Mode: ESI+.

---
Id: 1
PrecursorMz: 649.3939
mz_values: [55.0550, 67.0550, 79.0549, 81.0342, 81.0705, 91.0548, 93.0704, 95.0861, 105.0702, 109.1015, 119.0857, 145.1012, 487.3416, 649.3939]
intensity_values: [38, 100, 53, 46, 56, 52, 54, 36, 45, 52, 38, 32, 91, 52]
Losses from the precursor: C6H10O5 to 487.3416. Small ions: 145.1012 C11H13+, 119.0857 C9H11+, 109.1015 C8H13+, 105.0702 C8H9+, 95.0861 C7H11+, 93.0704 C7H9+, 91.0548 C7H7+, 81.0705 C6H9+, 81.0342 C5H5O+, 79.0549 C6H7+. Commonly read as 91.0548 (benzyl or tropylium), though other structures fit. Collision energy 27.5.

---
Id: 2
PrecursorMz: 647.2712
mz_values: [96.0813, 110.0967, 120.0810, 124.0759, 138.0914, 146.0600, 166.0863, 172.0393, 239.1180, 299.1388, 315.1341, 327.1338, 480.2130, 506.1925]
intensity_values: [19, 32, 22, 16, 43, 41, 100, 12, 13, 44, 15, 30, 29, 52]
assignment: ["C6H10N+", "C7H12N+", "C8H10N+", "C7H10NO+", "C8H12NO+", "C9H8NO+", "C9H12NO2+", "C10H6NO2+", "C15H15N2O+", null, "C17H19N2O4+", "C18H19N2O4+", "C26H30N3O6+", "C27H28N3O7+"]
C34H39N4O9+; most likely C34H38N4O9 as [M+H]+. No structure assigned. Class: Tetrapyrroles and derivatives. (p = 0.71). Collision energy 27.5.

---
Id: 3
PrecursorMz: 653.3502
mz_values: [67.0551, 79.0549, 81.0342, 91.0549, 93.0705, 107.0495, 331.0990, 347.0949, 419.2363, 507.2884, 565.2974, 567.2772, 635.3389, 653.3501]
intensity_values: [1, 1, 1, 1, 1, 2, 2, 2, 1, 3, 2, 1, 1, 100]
Small ions: 107.0495 C7H7O+, 93.0705 C7H9+, 91.0549 C7H7+, 81.0342 C5H5O+, 79.0549 C6H7+. Commonly read as 91.0549 (benzyl or tropylium), though other structures fit. Collision energy 27.5.

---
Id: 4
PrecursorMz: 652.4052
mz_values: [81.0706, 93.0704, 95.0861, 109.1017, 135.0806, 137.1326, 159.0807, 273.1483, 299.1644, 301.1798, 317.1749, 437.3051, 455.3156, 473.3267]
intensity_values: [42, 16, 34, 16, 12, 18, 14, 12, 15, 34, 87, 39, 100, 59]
assignment: ["C6H9+", "C7H9+", "C7H11+", "C8H13+", "C9H11O+", "C10H17+", "C11H11O+", "C17H21O3+", "C19H23O3+", "C19H25O3+", "C19H25O4+", null, "C29H43O4+", "C29H45O5+"]
Best ion formula, uncertain: C35H58NO10+. (p = 0.81). Collision energy 27.5.

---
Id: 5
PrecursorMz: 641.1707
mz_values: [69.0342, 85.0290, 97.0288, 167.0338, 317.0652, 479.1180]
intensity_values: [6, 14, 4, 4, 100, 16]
Ion formula C28H33O17+; adduct and structure open. Collision energy 27.5.

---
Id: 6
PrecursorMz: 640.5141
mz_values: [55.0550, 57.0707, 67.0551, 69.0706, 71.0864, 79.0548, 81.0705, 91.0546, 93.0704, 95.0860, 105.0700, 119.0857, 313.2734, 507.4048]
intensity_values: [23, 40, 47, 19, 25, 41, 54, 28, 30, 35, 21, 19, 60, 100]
assignment: ["C4H7+", "C4H9+", "C5H7+", "C5H9+", "C5H11+", "C6H7+", "C6H9+", "C7H7+", "C7H9+", "C7H11+", "C8H9+", "C9H11+", null, "C31H55O5+"]
C37H70NO7+; most likely C37H66O7 as [M+NH4]+. No structure assigned. (p = 0.73). Collision energy 27.5.

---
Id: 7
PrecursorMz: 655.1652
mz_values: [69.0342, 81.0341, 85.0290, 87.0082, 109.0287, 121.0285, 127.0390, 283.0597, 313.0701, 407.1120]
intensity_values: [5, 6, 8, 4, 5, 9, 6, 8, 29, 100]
C32H31O15+; most likely C32H30O15 as [M+H]+. No structure assigned. Collision energy 27.5.

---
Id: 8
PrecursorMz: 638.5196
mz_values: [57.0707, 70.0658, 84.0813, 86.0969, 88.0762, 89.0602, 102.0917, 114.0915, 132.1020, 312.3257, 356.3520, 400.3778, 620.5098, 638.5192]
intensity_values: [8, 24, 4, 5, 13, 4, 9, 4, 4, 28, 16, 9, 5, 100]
Losses from the precursor: H2O to 620.5098. Small ions: 132.1020 C6H14NO2+, 114.0915 C6H12NO+, 102.0917 C5H12NO+, 89.0602 C4H9O2+, 88.0762 C4H10NO+, 86.0969 C5H12N+, 84.0813 C5H10N+, 70.0658 C4H8N+. Commonly read as 86.0969 (leucine or isoleucine immonium), 84.0813 (lysine or pipecolate immonium), 70.0658 (proline immonium), though other structures fit. Collision energy 27.5.

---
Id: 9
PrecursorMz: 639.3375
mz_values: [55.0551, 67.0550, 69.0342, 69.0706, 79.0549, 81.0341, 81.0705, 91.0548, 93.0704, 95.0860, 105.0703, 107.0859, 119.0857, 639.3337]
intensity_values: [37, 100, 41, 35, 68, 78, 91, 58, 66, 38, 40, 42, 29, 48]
Small ions: 119.0857 C9H11+, 107.0859 C8H11+, 105.0703 C8H9+, 95.0860 C7H11+, 93.0704 C7H9+, 91.0548 C7H7+, 81.0705 C6H9+, 81.0341 C5H5O+, 79.0549 C6H7+. Commonly read as 91.0548 (benzyl or tropylium), though other structures fit. Collision energy 27.5.

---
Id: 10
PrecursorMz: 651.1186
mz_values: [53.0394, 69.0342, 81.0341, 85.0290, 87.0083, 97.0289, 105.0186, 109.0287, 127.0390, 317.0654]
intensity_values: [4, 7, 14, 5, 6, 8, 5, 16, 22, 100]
Small ions: 127.0390 C6H7O3+, 109.0287 C6H5O2+, 97.0289 C5H5O2+, 87.0083 C3H3O3+, 81.0341 C5H5O+. Collision energy 27.5.

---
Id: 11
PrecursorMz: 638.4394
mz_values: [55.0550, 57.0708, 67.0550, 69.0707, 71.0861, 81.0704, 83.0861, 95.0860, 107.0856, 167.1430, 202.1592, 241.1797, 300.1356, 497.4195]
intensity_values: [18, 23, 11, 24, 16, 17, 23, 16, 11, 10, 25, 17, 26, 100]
assignment: ["C4H7+", "C4H9+", "C5H7+", "C5H9+", "C5H11+", "C6H9+", "C6H11+", "C7H11+", "C8H11+", "C11H19O+", "C14H20N+", "C14H25O3+", "C18H20O4+•", null]
Ion formula C32H65NO9P+; adduct and structure open. Class: Glycerophospholipids. (p = 0.99). Collision energy 27.5.

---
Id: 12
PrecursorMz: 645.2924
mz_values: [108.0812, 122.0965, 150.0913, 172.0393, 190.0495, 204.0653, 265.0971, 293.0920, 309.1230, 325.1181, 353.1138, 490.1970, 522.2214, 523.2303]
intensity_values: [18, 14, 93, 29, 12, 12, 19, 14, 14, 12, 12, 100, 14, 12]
Small ions: 150.0913 C9H12NO+, 122.0965 C8H12N+, 108.0812 C7H10N+. Collision energy 27.5.

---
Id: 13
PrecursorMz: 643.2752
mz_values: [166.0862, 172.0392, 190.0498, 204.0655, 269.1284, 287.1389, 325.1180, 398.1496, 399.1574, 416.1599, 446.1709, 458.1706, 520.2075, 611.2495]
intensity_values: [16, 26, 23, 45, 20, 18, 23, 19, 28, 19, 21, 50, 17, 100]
assignment: ["C9H12NO2+", "C10H6NO2+", "C10H8NO3+", "C11H10NO3+", "C16H17N2O2+", "C16H19N2O3+", null, "C21H22N2O6+•", "C21H23N2O6+", "C21H24N2O7+•", "C25H24N3O5+", "C23H26N2O8+•", null, null]
[M+H]+ of C35H38N4O8; best candidate, uncertain: Ep-PxB-6, C=CC1=C(C)C(=Cc2[nH]c(C3c4[nH]c(Cc5[nH]c(C=O)c(C)c5CCO)c(C)c4C(=O)C3C(=O)OC)c(CCC(=O)O)c2C)NC1=O. Class: Tetrapyrroles and derivatives. (p = 0.66). Collision energy 27.5.
Chance of each structure for C35H38N4O8 [M+H]+: Ep-PxB-6, C=CC1=C(C)C(=Cc2[nH]c(C3c4[nH]c(Cc5[nH]c(C=O)c(C)c5CCO)c(C)c4C(=O)C3C(=O)OC)c(CCC(=O)O)c2C)NC1=O: 66%; not listed: 34%

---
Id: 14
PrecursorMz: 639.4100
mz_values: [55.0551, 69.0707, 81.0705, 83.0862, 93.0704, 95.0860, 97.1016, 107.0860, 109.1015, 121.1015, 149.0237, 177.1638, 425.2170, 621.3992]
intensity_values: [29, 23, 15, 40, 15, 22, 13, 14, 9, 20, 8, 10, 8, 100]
Small ions: 121.1015 C9H13+, 109.1015 C8H13+, 107.0860 C8H11+, 97.1016 C7H13+, 95.0860 C7H11+, 93.0704 C7H9+, 83.0862 C6H11+, 81.0705 C6H9+. Collision energy 27.5.

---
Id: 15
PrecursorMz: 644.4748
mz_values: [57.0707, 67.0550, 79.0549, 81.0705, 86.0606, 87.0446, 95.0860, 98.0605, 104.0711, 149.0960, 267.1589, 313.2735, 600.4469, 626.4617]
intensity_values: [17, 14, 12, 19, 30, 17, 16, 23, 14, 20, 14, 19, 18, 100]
Small ions: 149.0960 C10H13O+, 104.0711 C4H10NO2+, 98.0605 C5H8NO+, 95.0860 C7H11+, 87.0446 C4H7O2+, 86.0606 C4H8NO+, 81.0705 C6H9+, 79.0549 C6H7+. Collision energy 27.5.

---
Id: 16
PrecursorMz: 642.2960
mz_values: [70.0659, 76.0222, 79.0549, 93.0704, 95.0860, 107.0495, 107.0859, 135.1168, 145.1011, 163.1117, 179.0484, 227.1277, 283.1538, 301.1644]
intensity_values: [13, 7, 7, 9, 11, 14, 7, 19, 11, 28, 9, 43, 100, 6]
assignment: [null, null, "C6H7+", "C7H9+", "C7H11+", "C7H7O+", "C8H11+", "C10H15+", "C11H13+", "C11H15O+", null, "C12H19O4+", null, "C15H25O6+"]
C27H48NO16+; most likely C27H44O16 as [M+NH4]+. No structure assigned. (p = 0.98). Collision energy 27.5.

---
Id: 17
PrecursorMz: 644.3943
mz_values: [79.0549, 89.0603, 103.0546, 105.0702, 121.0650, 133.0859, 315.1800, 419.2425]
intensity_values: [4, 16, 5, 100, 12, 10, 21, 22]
Small ions: 133.0859 C6H13O3+, 121.0650 C8H9O+, 105.0702 C8H9+, 89.0603 C4H9O2+. Commonly read as 89.0603 (polyethylene glycol unit), though other structures fit. Collision energy 27.5.

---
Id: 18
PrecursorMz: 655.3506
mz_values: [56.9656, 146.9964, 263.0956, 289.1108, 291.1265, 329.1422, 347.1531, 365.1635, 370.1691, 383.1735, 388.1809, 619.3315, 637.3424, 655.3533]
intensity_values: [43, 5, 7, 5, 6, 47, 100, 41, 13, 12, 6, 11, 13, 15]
Losses from the precursor: H2O to 637.3424, 2 H2O to 619.3315. Collision energy 27.5.

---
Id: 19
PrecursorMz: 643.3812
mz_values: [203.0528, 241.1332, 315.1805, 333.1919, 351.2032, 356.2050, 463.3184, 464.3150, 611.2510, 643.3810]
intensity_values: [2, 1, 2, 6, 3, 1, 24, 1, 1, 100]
assignment: ["C6H12NaO6+", null, "C16H27O6+", "C16H29O7+", "C16H31O8+", null, "C29H44NaO3+", null, null, "precursor"]
Best ion formula, uncertain: C35H56NaO9+. (p = 0.86). Collision energy 27.5.

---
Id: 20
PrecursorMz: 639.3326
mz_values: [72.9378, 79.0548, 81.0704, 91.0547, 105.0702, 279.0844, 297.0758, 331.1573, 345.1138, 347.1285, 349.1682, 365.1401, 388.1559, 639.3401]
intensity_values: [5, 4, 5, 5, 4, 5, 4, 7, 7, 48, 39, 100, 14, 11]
Unknown. Collision energy 27.5.

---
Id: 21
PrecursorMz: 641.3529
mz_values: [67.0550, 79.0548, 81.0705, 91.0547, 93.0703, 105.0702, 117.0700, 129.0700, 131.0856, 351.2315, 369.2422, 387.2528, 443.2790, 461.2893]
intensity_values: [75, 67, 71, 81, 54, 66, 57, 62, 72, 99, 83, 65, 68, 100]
assignment: ["C5H7+", "C6H7+", "C6H9+", "C7H7+", "C7H9+", "C8H9+", "C9H9+", "C10H9+", "C10H11+", null, "C24H33O3+", null, "C27H39O5+", null]
Ion formula C33H53O12+; adduct and structure open. (p = 0.96). Collision energy 27.5.

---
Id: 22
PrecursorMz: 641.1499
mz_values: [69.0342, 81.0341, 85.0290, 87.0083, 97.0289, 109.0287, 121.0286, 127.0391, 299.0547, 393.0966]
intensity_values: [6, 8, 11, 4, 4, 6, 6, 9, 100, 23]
C31H29O15+; most likely C31H28O15 as [M+H]+. No structure assigned. Collision energy 27.5.

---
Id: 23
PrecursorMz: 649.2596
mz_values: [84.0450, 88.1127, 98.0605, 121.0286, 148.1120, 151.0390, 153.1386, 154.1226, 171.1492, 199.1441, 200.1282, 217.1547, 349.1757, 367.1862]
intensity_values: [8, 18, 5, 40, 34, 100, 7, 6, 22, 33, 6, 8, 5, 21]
Small ions: 171.1492 C9H19N2O+, 154.1226 C9H16NO+, 153.1386 C9H17N2+, 151.0390 C8H7O3+, 148.1120 C10H14N+, 88.1127 C5H14N+, 84.0450 C4H6NO+. Candidate ion formulas, none certain: C31H41N2O13+ (95% of fragment height). Collision energy 27.5.

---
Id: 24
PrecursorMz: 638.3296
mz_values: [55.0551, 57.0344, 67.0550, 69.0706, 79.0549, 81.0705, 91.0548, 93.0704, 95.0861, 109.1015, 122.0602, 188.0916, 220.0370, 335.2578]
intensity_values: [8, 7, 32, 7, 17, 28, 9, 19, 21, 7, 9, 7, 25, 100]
assignment: ["C4H7+", "C3H5O+", "C5H7+", "C5H9+", "C6H7+", "C6H9+", "C7H7+", "C7H9+", "C7H11+", "C8H13+", "C7H8NO+", "C8H14NO4+", "C7H11NO5P+", null]
Ion formula C29H53NO12P+; adduct and structure open. Class: Glycerophospholipids. (p = 0.98). Collision energy 27.5.

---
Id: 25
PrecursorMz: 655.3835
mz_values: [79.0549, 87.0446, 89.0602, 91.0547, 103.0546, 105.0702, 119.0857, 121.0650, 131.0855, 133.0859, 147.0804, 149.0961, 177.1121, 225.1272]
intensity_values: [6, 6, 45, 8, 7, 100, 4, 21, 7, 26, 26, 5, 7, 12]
Candidate ion formulas, none certain: C38H55O9+ (92% of fragment height). Top candidate: [M+H]+ of C38H54O9. If C38H55O9+: assigned ions: 225.1272 C16H17O+, 149.0961 C10H13O+, 147.0804 C10H11O+, 131.0855 C10H11+, 121.0650 C8H9O+, 119.0857 C9H11+, 105.0702 C8H9+, 103.0546 C8H7+, 91.0547 C7H7+, 87.0446 C4H7O2+, 79.0549 C6H7+. Collision energy 27.5.

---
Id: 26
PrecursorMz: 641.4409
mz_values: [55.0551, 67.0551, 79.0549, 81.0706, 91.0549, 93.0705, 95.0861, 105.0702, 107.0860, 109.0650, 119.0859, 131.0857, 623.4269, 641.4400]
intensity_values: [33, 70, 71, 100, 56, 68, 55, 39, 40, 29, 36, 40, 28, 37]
assignment: ["C4H7+", "C5H7+", "C6H7+", "C6H9+", "C7H7+", "C7H9+", "C7H11+", "C8H9+", "C8H11+", "C7H9O+", "C9H11+", "C10H11+", null, "precursor"]
Best ion formula, uncertain: C39H61O7+. (p = 0.72). Collision energy 27.5.
Chance of each structure for C39H60O7 [M+H]+: CCC=CCC1C(=O)C=CC1CCCCCCCC(=O)OCC(CO)OC(=O)CCCCCCCC1C=CC(=O)C1CC=CCC (in silico): 13%; CCC=CCC1C(=O)C=CC1CCCCCCCC(=O)OCC(O)COC(=O)CCCCCCCC1C=CC(=O)C1CC=CCC (in silico): 4%; not listed: 83%

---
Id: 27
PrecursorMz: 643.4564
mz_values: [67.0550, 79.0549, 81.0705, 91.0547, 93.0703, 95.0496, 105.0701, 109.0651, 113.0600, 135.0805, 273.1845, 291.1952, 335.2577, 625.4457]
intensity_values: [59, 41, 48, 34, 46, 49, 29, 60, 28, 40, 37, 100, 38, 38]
assignment: ["C5H7+", "C6H7+", "C6H9+", "C7H7+", "C7H9+", "C6H7O+", "C8H9+", "C7H9O+", "C6H9O2+", "C9H11O+", null, null, null, null]
Best ion formula, uncertain: C39H63O7+. (p = 0.89). Collision energy 27.5.

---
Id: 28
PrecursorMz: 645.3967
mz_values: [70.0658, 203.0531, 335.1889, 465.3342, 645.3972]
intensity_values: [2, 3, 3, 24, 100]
assignment: [null, "C6H12NaO6+", null, "C29H46NaO3+", "precursor"]
Best ion formula, uncertain: C35H58NaO9+. (p = 0.61). Collision energy 27.5.

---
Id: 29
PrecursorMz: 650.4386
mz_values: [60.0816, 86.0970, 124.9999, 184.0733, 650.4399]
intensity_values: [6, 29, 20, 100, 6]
assignment: ["C3H10N+", "C5H12N+", "C2H6O4P+", "C5H15NO4P+", "precursor"]
Probably PC 25:1;O, C33H65NO9P, as [M]+. (p = 0.70). Collision energy 27.5.

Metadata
Species named by the depositors: Cucurbita moschata
MS platform: Q Exactive
Data set: Reference metabolome of Cucurbita moschata, several tissues, redundant spectra removed
